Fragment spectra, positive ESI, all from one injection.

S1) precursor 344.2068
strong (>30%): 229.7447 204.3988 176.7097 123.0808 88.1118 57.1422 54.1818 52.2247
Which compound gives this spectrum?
Ion formula probably C17H30NO6+. This ion alone may not settle the call. Much of the strong signal is not assigned to this ion. The spectrum may be mixed. It comes off at 2.4 min. CE 30.

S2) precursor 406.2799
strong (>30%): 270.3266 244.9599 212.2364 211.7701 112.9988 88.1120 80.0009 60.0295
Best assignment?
Ion formula probably C20H40NO7+. This scan alone may not settle the call. Much of the strong signal is not assigned to this ion. The spectrum may be mixed. It comes off at 2.4 min. CE 30.

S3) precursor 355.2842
strong (>30%): 211.1682 [C13H23O2+] 123.0798 [C8H11O+] 109.1013 [C8H13+] 94.9433
Annotation?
Ion formula probably C21H39O4+. Estimated probability 0.89. The spectrum may be mixed. It comes off at 2.4 min. CE 30.
Possible structures for C21H38O4 [M+H]+ (probability): 25% Rioprostil, CCCCC(C)(O)CC=CC1C(O)CC(=O)C1CCCCCCCO; 4% 1,5-bis(oxolan-2-yl)pentan-3-yl octanoate, CCCCCCCC(=O)OC(CCC1CCCO1)CCC1CCCO1; 71% none of these

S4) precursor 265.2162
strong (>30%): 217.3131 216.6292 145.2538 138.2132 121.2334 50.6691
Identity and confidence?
Ion formula probably C17H29O2+. May be an in-source fragment. Much of the strong signal is not assigned to this ion. The spectrum may be mixed. It comes off at 2.4 min. CE 30.

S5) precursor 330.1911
strong (>30%): 219.9187 123.0812 [C8H11O+] 113.0593 [C6H9O2+] 88.1118 [C5H14N+]
Identity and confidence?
Ion formula probably C16H28NO6+. Estimated probability 0.64. The spectrum may be mixed. It comes off at 2.4 min. CE 30.

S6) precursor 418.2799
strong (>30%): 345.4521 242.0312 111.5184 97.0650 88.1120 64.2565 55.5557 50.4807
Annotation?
Ion formula C21H40NO7+; adduct and structure open. This scan alone may not settle the call. Much of the strong signal is not assigned to this ion. The spectrum may be mixed. It comes off at 2.4 min. CE 30.

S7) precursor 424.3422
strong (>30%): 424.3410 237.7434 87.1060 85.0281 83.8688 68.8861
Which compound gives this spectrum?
Ion formula C25H46NO4+; adduct and structure open. This scan alone may not settle the call. Much of the strong signal is not assigned to this ion. The spectrum may be mixed. It comes off at 2.4 min. CE 30.

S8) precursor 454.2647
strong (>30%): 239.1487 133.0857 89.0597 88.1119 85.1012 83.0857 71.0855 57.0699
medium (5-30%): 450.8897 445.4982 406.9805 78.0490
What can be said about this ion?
Tentative formulas, best first: C20H40NO10+ (score 0.90, explains 76%). Under C20H40NO10+: assigned ions: 239.1487 C10H23O6+, 133.0857 C6H13O3+, 89.0597 C4H9O2+, 85.1012 C6H13+, 83.0857 C6H11+, 71.0855 C5H11+, 57.0699 C4H9+. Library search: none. The spectrum may be mixed. It comes off at 2.4 min. CE 30.

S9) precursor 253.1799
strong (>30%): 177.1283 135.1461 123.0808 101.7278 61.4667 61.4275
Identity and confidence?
Ion formula probably C15H25O3+. Much of the strong signal is not assigned to this ion. The spectrum may be mixed. It comes off at 2.4 min. CE 30.

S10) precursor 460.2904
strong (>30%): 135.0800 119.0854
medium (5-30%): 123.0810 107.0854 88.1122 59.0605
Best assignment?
By mass alone: 135.0800 C9H11O+, 119.0854 C9H11+, 107.0854 C8H11+, 88.1122 C5H14N+, 59.0605 C2H7N2+. No formula scored well. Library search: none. The spectrum may be mixed. It comes off at 2.4 min. CE 30.

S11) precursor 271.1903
strong (>30%): 127.9298 111.0438 [C6H7O2+] 103.0380 [C4H7O3+] 56.1579
Identity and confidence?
Ion formula C15H27O4+; adduct and structure open. Estimated probability 0.92. The spectrum may be mixed. It comes off at 2.4 min. CE 30.

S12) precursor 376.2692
strong (>30%): 115.0756 [C6H11O2+] 113.0601 [C6H9O2+] 99.0805 [C6H11O+] 99.0442 [C5H7O2+] 88.1119 [C5H14N+] 66.8949
Best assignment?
Ion formula probably C19H38NO6+. Estimated probability 0.68. The spectrum may be mixed. It comes off at 2.4 min. CE 30.

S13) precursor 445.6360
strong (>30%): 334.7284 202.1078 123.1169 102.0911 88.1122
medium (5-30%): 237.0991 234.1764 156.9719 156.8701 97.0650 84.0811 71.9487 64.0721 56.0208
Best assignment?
By mass alone: 123.1169 C9H15+, 102.0911 C5H12NO+, 97.0650 C6H9O+, 88.1122 C5H14N+. No formula scored well. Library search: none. The spectrum may be mixed. It comes off at 2.4 min. CE 30.

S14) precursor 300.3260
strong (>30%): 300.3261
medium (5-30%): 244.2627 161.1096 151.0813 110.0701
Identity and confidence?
Ion formula C19H42NO+; adduct and structure open. The spectrum may be mixed. It comes off at 2.4 min. CE 30.

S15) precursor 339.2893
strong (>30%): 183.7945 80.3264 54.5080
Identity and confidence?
Ion formula probably C21H39O3+. This scan alone may not settle the call. Much of the strong signal is not assigned to this ion. The spectrum may be mixed. It comes off at 2.4 min. CE 30.

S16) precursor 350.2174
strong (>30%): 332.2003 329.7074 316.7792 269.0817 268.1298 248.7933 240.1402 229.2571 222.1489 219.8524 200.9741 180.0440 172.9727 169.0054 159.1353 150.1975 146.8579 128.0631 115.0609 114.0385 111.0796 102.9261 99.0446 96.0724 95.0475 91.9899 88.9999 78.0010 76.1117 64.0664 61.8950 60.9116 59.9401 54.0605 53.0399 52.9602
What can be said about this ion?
Ion formula C16H32NO7+; adduct and structure open. This scan alone may not settle the call. Much of the strong signal is not assigned to this ion. It comes off at 2.4 min. CE 30.

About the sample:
Species: Caenorhabditis elegans
Instrument: Thermo Orbitrap ID-X Tribrid
Sample metadata: time: day 1 adult; material: whole worms (day 1 adults); medium: NGM plates with OP50, 51 mM NaCl; method: positive mode lipidomics, C18; genotype: osm-8(dr170) mutant; chromatography: Reversed phase; Thermo Accucore Vanquish C18+ UHPLC (100 x 2.1mm, 1.5um)
Dataset: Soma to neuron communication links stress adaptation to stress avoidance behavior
